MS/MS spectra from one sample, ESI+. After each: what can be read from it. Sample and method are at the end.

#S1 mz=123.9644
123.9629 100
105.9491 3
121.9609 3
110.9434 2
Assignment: Likely inorganic or metal-containing ion. Retention time: 10.2 min.

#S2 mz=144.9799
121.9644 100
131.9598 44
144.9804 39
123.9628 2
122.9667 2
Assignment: Likely inorganic or metal-containing ion. Retention time: 10.1 min.

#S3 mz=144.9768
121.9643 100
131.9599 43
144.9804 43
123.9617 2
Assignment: Likely inorganic or metal-containing ion. Retention time: 10.1 min.

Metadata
Organism or sample type: Homo sapiens
MS platform: maXis
Study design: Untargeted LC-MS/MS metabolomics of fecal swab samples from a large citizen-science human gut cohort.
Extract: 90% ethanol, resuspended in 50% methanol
Clinical group: healthy
Material: feces
Project: AmericanGut3K dataset
Repository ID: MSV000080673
